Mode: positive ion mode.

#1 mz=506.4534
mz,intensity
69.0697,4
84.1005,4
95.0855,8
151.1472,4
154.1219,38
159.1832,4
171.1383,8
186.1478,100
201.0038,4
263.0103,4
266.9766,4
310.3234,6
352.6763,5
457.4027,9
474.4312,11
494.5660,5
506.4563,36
C32H60NO3+; most likely C32H59NO3 as [M+H]+. No structure assigned. (p = 0.87). It comes off at 1347 s.
Possible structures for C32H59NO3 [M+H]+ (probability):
- CCCCCCCCC=CCCCCCCCCCCCC(=O)NCC1(CC(=O)OC)CCCCC1 (in silico), p=20%
- none of these, p=80%
Peaks:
- 69.0697 C5H9+
- 95.0855 C7H11+
- 154.1219 C9H16NO+
- 171.1383 C10H19O2+
- 186.1478 C10H20NO2+
- 457.4027 C31H53O2+ loss of CH7NO
- 506.4563 C32H60NO3+ precursor

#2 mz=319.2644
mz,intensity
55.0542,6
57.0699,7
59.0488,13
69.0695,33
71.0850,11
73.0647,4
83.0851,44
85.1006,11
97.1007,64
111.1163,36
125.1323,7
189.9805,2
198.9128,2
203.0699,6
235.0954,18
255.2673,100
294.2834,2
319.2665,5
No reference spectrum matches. Tentative formulas, best first: C18H39O2S+ 0.25. Low-mass fragments fit 125.1323 C9H17+, 111.1163 C8H15+, 97.1007 C7H13+, 85.1006 C6H13+, 83.0851 C6H11+, 71.0850 C5H11+, 69.0695 C5H9+, 59.0488 C3H7O+, 57.0699 C4H9+, 55.0542 C4H7+. It comes off at 1349 s.

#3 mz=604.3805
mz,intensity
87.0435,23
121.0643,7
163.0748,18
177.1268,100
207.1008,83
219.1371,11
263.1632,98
[M+NH4]+ of C34H50O8, probably Cc1cc(CCC(=O)OCCOCCOCCOC(=O)CCc2cc(C)c(O)c(C(C)(C)C)c2)cc(C(C)(C)C)c1O. Likely class: Benzene and substituted derivatives. (p = 0.85). It comes off at 1403 s.
Possible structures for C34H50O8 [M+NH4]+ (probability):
- Cc1cc(CCC(=O)OCCOCCOCCOC(=O)CCc2cc(C)c(O)c(C(C)(C)C)c2)cc(C(C)(C)C)c1O, p=85%
- none of these, p=15%
Peaks:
- 87.0435 C4H7O2+
- 121.0643 C8H9O+
- 163.0748 C10H11O2+
- 177.1268 C12H17O+ (piece *Cc1cc(C)c(O)c(C(C)(C)C)c1)
- 207.1008 C12H15O3+
- 219.1371 C14H19O2+ (piece *C(=O)CCc1cc(C)c(O)c(C(C)(C)C)c1)
- 263.1632 C16H23O3+ (piece *CCOC(=O)CCc1cc(C)c(O)c(C(C)(C)C)c1)

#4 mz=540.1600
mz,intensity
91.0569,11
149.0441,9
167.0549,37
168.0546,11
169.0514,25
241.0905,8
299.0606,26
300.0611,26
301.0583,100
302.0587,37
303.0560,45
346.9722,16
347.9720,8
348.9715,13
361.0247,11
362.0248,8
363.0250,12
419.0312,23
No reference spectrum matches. No formula scored well. Low-mass fragments fit 168.0546 C10H6N3+, 149.0441 C5H9O5+. It comes off at 1419 s.

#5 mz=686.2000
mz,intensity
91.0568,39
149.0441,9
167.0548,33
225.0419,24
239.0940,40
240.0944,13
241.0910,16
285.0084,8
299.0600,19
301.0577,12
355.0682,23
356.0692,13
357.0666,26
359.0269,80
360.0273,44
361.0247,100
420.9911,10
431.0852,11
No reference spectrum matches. No formula scored well. Low-mass fragments fit 149.0441 C5H9O5+. It comes off at 1438 s.

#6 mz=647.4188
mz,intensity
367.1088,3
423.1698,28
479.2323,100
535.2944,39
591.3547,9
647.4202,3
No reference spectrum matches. Tentative formulas, best first: C30H63O14+ 0.33. It comes off at 1468 s.

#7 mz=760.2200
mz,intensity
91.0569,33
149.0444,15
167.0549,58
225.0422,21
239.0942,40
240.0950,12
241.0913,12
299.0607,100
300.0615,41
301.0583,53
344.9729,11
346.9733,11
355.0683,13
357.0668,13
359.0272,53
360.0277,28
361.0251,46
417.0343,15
Reads as siloxane background ion. (p = 0.95). It comes off at 1473 s.

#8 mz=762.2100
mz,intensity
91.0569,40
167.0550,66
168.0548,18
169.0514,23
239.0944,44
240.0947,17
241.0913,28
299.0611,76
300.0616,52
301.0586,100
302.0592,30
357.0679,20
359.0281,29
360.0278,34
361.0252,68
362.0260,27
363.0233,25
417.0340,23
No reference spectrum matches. No formula scored well. Low-mass fragments fit 168.0548 C10H6N3+. It comes off at 1475 s.

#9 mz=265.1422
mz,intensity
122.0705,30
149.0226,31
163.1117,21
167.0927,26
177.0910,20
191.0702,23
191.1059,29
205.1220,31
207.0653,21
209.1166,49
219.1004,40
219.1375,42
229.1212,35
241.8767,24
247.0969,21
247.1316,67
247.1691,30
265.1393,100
C15H21O4+; most likely C15H20O4 as [M+H]+. No structure assigned. (p = 0.84). It comes off at 1603 s.
Peaks:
- 149.0226 C8H5O3+
- 163.1117 C11H15O+
- 177.0910 C11H13O2+ loss of C4H8O2
- 191.0702 C11H11O3+ loss of C4H10O
- 191.1059 C12H15O2+ loss of C3H6O2
- 205.1220 C13H17O2+ loss of C2H4O2
- 207.0653 C11H11O4+ loss of C4H10
- 209.1166 C12H17O3+ loss of C3H4O
- 219.1004 C13H15O3+ loss of C2H6O
- 219.1375 C14H19O2+ loss of CH2O2
- 229.1212 C15H17O2+ loss of 2 H2O
- 247.1316 C15H19O3+ loss of H2O

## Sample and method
Source given for the study: environmental samples
Acquired on: LTQ Orbitrap Elite
Extract: solid phase extraction, PPL 200 mg
Material: bulk seawater dissolved organic matter
Data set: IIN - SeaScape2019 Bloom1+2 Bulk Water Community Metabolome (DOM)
